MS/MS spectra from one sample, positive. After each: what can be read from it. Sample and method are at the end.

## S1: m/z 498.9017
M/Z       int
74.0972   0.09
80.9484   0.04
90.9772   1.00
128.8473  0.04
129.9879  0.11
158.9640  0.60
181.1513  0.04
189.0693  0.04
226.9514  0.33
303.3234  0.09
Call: Reads as salt cluster ion (C7H3O10F6Na6+). (p = 0.96). Observed at 6.4 min.

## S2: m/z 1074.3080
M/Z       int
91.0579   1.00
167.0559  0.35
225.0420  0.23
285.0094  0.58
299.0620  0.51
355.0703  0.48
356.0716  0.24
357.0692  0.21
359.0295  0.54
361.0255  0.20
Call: Reads as siloxane background ion. (p = 0.95). Observed at 6.4 min.

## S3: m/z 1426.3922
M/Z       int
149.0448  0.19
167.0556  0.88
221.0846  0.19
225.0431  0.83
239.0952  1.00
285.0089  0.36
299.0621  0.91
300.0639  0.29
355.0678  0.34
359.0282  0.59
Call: Reads as siloxane background ion. (p = 0.95). Observed at 6.4 min.

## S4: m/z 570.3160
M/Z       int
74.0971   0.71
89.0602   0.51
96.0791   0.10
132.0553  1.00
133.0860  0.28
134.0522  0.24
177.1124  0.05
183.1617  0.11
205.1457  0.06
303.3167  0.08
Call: By mass alone: 132.0553 C7H6N3+, 89.0602 C4H9O2+, 74.0971 C4H12N+. Observed at 6.4 min.

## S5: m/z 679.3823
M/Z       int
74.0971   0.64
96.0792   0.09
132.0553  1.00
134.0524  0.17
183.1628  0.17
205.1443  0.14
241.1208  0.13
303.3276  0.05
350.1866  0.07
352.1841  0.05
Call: By mass alone: 132.0553 C7H6N3+, 74.0971 C4H12N+. Observed at 6.4 min.

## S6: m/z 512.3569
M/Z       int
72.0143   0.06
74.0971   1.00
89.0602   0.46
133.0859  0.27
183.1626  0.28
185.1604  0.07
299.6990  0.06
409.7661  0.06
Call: By mass alone: 89.0602 C4H9O2+, 74.0971 C4H12N+. Tentative formulas, best first: C28H50NO7+ (score 0.19, explains 73%). Observed at 6.4 min.

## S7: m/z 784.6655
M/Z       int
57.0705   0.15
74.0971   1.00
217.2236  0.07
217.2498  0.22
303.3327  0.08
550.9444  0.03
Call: By mass alone: 74.0971 C4H12N+, 57.0705 C4H9+. Observed at 6.4 min.

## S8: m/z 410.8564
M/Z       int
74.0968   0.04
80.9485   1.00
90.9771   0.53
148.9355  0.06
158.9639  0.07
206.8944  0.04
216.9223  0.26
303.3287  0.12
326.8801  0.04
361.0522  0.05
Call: Reads as inorganic or metal-containing ion. (p = 0.80). Observed at 6.4 min.

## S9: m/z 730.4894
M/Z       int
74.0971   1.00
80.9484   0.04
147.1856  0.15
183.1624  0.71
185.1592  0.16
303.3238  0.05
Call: By mass alone: 74.0971 C4H12N+. Tentative formulas, best first: C42H68NO9+ (score 0.33, explains 55%). Observed at 6.4 min.

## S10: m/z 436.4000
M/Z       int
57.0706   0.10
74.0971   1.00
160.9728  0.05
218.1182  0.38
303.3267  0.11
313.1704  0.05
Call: By mass alone: 74.0971 C4H12N+, 57.0706 C4H9+. Observed at 6.4 min.

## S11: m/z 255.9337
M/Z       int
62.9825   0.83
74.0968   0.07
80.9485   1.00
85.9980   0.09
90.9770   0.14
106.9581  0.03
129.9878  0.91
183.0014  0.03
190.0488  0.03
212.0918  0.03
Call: Reads as inorganic or metal-containing ion. (p = 0.80). Observed at 6.4 min.

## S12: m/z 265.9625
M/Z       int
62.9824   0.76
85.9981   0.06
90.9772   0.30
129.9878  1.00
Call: Reads as inorganic or metal-containing ion. (p = 0.80). Observed at 6.4 min.

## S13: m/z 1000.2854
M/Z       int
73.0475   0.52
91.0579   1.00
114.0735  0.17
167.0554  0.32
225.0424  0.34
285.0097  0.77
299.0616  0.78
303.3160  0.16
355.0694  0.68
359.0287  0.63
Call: Reads as siloxane background ion. (p = 0.95). Observed at 6.4 min.

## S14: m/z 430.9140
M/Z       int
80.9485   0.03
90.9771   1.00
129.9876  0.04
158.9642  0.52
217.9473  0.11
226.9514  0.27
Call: Reads as salt cluster ion (C6H6O12Na7+). (p = 0.84). Observed at 6.4 min.

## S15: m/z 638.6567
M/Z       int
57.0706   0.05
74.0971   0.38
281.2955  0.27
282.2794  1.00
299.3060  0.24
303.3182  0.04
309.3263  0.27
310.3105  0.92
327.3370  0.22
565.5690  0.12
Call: By mass alone: 74.0971 C4H12N+, 57.0706 C4H9+. Tentative formulas, best first: C40H84N3O2+ (score 0.18, explains 88%). Observed at 6.4 min.

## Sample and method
Run type: blank
Dataset: ChemProp2-Xenobiotic Metabolism
